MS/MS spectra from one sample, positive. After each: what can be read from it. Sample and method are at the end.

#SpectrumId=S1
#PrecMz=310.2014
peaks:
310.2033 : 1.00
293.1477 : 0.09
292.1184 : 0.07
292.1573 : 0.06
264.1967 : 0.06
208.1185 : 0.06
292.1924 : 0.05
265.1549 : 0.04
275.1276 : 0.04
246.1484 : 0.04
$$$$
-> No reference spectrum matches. No confident formula. Neutral losses: CH2O2 to 264.1967. RT = 4.2 min

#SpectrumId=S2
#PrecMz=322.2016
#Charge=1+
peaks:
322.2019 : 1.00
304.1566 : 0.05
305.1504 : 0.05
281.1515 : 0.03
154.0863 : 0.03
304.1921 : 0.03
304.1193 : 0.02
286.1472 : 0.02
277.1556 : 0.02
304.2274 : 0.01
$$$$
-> Best ion formula, uncertain: C18H28NO4+. A better scan would help confirm this. RT = 4.2 min

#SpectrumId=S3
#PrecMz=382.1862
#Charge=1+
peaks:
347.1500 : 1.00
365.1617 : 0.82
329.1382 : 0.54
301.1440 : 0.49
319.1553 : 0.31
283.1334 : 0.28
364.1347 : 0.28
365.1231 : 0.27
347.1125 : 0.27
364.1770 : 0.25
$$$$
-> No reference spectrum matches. No confident formula. Neutral losses: H2O to 364.1770, H2O + NH3 to 347.1500. RT = 4.4 min

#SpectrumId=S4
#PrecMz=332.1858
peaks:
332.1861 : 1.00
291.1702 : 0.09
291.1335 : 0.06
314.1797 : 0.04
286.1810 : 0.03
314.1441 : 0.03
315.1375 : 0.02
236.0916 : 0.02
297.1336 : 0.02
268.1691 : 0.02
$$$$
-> Best ion formula, uncertain: C19H26NO4+. RT = 3.9 min

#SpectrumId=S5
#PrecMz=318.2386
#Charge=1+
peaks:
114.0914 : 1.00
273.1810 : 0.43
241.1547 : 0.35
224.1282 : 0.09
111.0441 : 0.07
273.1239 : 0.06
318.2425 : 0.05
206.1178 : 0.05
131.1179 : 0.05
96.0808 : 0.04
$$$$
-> Likely formula C15H28N2O4 ([M+NH4]+, ion C15H32N3O4+). RT = 3.9 min.
Peaks: 318.2425 precursor; 273.1810 C13H25N2O4+ (loss of C2H7N); 241.1547 C12H21N2O3+ (loss of C3H11NO); 131.1179 C6H15N2O+; 114.0914 C6H12NO+; 111.0441 C6H7O2+; 96.0808 C6H10N+

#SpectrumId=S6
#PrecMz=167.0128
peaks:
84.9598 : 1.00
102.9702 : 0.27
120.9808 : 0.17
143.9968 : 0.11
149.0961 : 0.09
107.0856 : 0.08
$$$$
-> Likely inorganic or metal-containing ion. RT = 4.5 min

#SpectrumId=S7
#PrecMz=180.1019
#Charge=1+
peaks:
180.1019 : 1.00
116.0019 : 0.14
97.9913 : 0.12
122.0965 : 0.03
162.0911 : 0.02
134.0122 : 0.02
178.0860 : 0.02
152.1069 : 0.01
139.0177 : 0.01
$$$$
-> Best ion formula, uncertain: C10H14NO2+. RT = 4.0 min

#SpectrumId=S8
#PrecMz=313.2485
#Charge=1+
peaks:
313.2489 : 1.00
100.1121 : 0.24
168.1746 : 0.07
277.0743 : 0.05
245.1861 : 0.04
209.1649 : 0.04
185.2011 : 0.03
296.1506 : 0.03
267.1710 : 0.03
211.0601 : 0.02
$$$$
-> Likely formula C17H32N2O3 ([M+H]+, ion C17H33N2O3+). Class: Fatty Acyls. A better scan would help confirm this. RT = 3.8 min.
Peaks: 313.2489 precursor; 245.1861 C12H25N2O3+ (loss of C5H8); 209.1649 C12H21N2O+; 185.2011 C11H25N2+; 168.1746 C11H22N+; 100.1121 C6H14N+
Ranked candidates for C17H32N2O3 [M+H]+: O=C(O)CCCCC(=O)NCCCCCCNC1CCCC1 (in silico), p=0.16; other, p=0.84

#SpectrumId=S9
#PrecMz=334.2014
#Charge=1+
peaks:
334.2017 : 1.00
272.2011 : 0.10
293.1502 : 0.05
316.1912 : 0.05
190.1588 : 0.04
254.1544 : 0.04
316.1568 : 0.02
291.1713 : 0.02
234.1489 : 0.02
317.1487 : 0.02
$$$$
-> Likely formula C19H27NO4 ([M+H]+, ion C19H28NO4+). RT = 4.1 min.
Peaks: 334.2017 precursor; 316.1912 C19H26NO3+ (loss of H2O); 272.2011 C18H26NO+ (loss of CH2O3); 254.1544 C17H20NO+ (loss of C2H8O3); 234.1489 C14H20NO2+; 190.1588 C13H20N+

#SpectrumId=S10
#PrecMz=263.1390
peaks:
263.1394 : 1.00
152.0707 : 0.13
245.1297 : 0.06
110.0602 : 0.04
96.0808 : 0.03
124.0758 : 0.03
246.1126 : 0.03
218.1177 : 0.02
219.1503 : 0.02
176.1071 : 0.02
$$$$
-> The ion is C14H19N2O3+. A better scan would help confirm this. RT = 4.1 min.
Peaks: 263.1394 precursor; 246.1126 C14H16NO3+ (loss of NH3); 218.1177 C13H16NO2+ (loss of CH3NO); 176.1071 C11H14NO+ (loss of C3H5NO2); 152.0707 C8H10NO2+; 124.0758 C7H10NO+; 110.0602 C6H8NO+; 96.0808 C6H10N+

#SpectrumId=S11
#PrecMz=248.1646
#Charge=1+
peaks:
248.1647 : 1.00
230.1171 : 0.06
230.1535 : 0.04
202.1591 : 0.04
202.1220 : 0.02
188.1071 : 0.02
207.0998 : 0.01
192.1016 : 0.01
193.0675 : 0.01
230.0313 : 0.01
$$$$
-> Likely formula C15H21NO2 ([M+H]+, ion C15H22NO2+). RT = 4.0 min.
Peaks: 248.1647 precursor; 230.1535 C15H20NO+ (loss of H2O); 202.1591 C14H20N+ (loss of CH2O2); 202.1220 C13H16NO+ (loss of C2H6O); 192.1016 C11H14NO2+ (loss of C4H8); 188.1071 C12H14NO+ (loss of C3H8O)

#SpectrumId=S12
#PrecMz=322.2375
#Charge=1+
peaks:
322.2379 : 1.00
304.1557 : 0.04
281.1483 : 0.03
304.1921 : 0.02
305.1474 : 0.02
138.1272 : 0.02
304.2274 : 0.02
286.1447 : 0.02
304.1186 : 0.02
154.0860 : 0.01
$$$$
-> Best ion formula, uncertain: C19H32NO3+. RT = 3.9 min

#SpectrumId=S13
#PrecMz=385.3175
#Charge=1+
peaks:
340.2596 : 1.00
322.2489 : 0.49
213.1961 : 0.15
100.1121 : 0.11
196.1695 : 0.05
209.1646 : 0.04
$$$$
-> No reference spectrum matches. Formula candidates: C20H41N4O3+, score 0.76. If right, neutral C20H40N4O3, [M+H]+. If C20H41N4O3+: assigned ions: 340.2596 C18H34N3O3+, 322.2489 C18H32N3O2+, 213.1961 C12H25N2O+, 209.1646 C12H21N2O+, 196.1695 C12H22NO+, 100.1121 C6H14N+. Neutral losses: C2H7N to 340.2596. RT = 4.0 min

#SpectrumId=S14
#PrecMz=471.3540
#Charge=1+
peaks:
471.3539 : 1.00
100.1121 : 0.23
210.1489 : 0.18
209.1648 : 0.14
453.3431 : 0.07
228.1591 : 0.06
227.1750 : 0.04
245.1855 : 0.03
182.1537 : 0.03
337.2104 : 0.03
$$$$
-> Tentatively NCCCCCCNC(=O)CCCCC(=O)NCCCCCCNC(=O)CCCCC(=O)O or a related isomer (C24H46N4O5, [M+H]+). RT = 4.0 min.
Peaks: 471.3539 precursor; 453.3431 C24H45N4O4+ (loss of H2O); 245.1855 C12H25N2O3+; 228.1591 C12H22NO3+; 227.1750 C12H23N2O2+; 210.1489 C12H20NO2+; 209.1648 C12H21N2O+; 182.1537 C11H20NO+; 100.1121 C6H14N+
Ranked candidates for C24H46N4O5 [M+H]+: NCCCCCCNC(=O)CCCCC(=O)NCCCCCCNC(=O)CCCCC(=O)O, p=0.40; other, p=0.60

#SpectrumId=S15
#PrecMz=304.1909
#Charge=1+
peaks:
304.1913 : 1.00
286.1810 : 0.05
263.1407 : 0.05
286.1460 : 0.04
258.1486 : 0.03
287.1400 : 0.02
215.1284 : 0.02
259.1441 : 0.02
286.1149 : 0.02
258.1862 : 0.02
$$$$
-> Best ion formula, uncertain: C18H26NO3+. RT = 4.2 min.
Peaks: 304.1913 precursor; 286.1810 C18H24NO2+ (loss of H2O); 258.1862 C17H24NO+ (loss of CH2O2); 258.1486 C16H20NO2+ (loss of C2H6O)

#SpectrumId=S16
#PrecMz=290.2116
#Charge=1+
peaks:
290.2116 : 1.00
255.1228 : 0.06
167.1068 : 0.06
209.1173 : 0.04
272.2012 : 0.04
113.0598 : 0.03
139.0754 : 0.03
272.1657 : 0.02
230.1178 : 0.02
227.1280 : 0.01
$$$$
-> The ion is C18H28NO2+. A better scan would help confirm this. RT = 4.3 min

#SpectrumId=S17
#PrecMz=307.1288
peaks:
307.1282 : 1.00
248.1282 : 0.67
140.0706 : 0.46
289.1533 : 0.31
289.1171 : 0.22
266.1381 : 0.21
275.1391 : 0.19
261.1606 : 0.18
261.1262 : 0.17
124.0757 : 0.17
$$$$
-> Best ion formula, uncertain: C15H19N2O5+. RT = 4.0 min.
Peaks: 307.1282 precursor; 248.1282 C14H18NO3+ (loss of CHNO2); 140.0706 C7H10NO2+; 124.0757 C7H10NO+

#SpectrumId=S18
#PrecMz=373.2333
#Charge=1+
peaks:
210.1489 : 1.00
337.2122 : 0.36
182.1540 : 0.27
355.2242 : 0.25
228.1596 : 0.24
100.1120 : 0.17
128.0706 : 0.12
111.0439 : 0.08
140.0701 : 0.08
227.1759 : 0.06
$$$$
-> Tentatively O=C(O)CCCCC(=O)NCCCCCCNC(=O)CCCCC(=O)O or a related isomer (C18H32N2O6, [M+H]+). Class: Carboxylic acids and derivatives. RT = 4.5 min.
Peaks: 337.2122 C18H29N2O4+ (loss of 2 H2O); 228.1596 C12H22NO3+; 227.1759 C12H23N2O2+; 210.1489 C12H20NO2+; 182.1540 C11H20NO+; 140.0701 C7H10NO2+; 128.0706 C6H10NO2+; 111.0439 C6H7O2+; 100.1120 C6H14N+
Ranked candidates for C18H32N2O6 [M+H]+: O=C(O)CCCCC(=O)NCCCCCCNC(=O)CCCCC(=O)O, p=0.20; other, p=0.80

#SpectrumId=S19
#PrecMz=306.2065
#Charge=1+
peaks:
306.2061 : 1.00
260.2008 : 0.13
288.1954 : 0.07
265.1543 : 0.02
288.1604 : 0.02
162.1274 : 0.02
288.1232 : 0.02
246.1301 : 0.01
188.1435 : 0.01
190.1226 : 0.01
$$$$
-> Likely formula C18H27NO3 ([M+H]+, ion C18H28NO3+). RT = 3.9 min.
Peaks: 306.2061 precursor; 288.1954 C18H26NO2+ (loss of H2O); 260.2008 C17H26NO+ (loss of CH2O2); 190.1226 C12H16NO+; 188.1435 C13H18N+; 162.1274 C11H16N+

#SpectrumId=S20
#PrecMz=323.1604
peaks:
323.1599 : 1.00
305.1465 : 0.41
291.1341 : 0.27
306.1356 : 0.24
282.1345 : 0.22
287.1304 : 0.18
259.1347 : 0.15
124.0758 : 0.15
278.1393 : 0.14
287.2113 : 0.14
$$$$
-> Best ion formula, uncertain: C16H23N2O5+. RT = 4.2 min.
Peaks: 323.1599 precursor; 291.1341 C15H19N2O4+ (loss of CH4O); 282.1345 C14H20NO5+ (loss of C2H3N); 278.1393 C15H20NO4+ (loss of CH3NO); 124.0758 C7H10NO+

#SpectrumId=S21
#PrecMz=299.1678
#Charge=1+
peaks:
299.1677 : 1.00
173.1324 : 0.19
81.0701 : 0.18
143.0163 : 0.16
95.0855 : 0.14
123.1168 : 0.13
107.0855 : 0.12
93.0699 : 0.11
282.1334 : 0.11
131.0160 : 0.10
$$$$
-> Best ion formula, uncertain: C16H27O3S+. RT = 4.6 min.
Peaks: 299.1677 precursor; 173.1324 C13H17+; 143.0163 C6H7O2S+; 131.0160 C5H7O2S+; 123.1168 C9H15+; 107.0855 C8H11+; 95.0855 C7H11+; 93.0699 C7H9+; 81.0701 C6H9+

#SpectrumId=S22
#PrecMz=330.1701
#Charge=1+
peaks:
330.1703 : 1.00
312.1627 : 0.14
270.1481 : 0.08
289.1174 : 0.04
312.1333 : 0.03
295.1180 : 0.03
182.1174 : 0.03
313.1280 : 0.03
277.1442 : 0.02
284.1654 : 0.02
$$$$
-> Best ion formula, uncertain: C19H24NO4+. RT = 3.9 min

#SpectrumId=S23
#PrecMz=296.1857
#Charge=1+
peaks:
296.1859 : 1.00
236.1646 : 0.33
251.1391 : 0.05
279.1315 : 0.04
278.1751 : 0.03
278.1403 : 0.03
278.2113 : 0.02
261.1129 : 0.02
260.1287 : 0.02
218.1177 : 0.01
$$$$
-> Best ion formula, uncertain: C16H26NO4+. RT = 3.9 min.
Peaks: 296.1859 precursor; 278.1751 C16H24NO3+ (loss of H2O); 236.1646 C14H22NO2+ (loss of C2H4O2); 218.1177 C13H16NO2+ (loss of C3H10O2)

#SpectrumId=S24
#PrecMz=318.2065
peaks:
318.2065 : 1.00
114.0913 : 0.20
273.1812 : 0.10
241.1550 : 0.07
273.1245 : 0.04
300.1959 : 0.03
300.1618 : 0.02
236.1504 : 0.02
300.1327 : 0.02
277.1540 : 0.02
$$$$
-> Best ion formula, uncertain: C19H28NO3+. A better scan would help confirm this. RT = 4.0 min

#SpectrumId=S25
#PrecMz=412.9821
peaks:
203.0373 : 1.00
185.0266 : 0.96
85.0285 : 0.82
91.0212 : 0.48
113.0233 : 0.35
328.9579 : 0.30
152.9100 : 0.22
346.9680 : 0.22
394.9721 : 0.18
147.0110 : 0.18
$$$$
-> Likely metal adduct ion. RT = 4.5 min

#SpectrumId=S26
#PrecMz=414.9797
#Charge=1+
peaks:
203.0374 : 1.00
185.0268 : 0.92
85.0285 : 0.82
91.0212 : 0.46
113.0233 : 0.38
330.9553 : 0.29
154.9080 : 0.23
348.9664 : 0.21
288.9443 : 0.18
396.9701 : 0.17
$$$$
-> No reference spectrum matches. No confident formula. Neutral losses: H2O to 396.9701. By mass alone: 113.0233 C5H5O3+, 85.0285 C4H5O2+. RT = 4.5 min

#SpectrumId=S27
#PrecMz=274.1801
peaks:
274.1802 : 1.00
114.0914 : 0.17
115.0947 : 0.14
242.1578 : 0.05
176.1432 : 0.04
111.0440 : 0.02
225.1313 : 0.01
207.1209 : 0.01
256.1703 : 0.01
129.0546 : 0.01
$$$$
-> Best ion formula, uncertain: C17H24NO2+. RT = 3.9 min.
Peaks: 274.1802 precursor; 256.1703 C17H22NO+ (loss of H2O); 176.1432 C12H18N+ (loss of C5H6O2); 114.0914 C6H12NO+; 111.0440 C6H7O2+

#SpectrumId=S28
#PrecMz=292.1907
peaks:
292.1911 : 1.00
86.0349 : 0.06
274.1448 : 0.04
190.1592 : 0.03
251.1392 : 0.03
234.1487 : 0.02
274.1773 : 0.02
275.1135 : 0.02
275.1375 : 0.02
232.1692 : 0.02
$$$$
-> Best ion formula, uncertain: C17H26NO3+. RT = 4.1 min

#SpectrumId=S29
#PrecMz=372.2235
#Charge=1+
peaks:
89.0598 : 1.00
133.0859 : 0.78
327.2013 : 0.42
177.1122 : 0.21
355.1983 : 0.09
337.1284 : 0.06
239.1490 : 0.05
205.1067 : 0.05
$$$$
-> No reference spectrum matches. Formula candidates: C15H34NO9+, score 0.47. Neutral losses: CH3NO to 327.2013. By mass alone: 133.0859 C6H13O3+, 89.0598 C4H9O2+. Commonly read as 133.0859 (polyethylene glycol unit), 89.0598 (polyethylene glycol unit), though other structures fit. RT = 4.0 min

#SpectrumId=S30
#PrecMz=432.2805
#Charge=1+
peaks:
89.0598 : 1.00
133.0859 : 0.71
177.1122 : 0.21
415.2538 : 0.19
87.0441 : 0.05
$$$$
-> [M+NH4]+ of C18H38O10, probably Nonaethylene glycol, OCCOCCOCCOCCOCCOCCOCCOCCOCCO. Class: Organooxygen compounds. RT = 3.9 min.
Peaks: 415.2538 C18H39O10+ (loss of NH3); 177.1122 C8H17O4+ (*CCOCCOCCOCCO); 133.0859 C6H13O3+ (*CCOCCOCCO); 89.0598 C4H9O2+ (*CCOCCO); 87.0441 C4H7O2+
Ranked candidates for C18H38O10 [M+NH4]+: Nonaethylene glycol, OCCOCCOCCOCCOCCOCCOCCOCCOCCO, p=0.88; other, p=0.12

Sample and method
Source given for the study: environmental samples
Instrument: Q Exactive
Sample: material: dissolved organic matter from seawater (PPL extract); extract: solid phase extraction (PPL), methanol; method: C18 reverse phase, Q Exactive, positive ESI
Data set: Lab ETNP 2017 and 2018
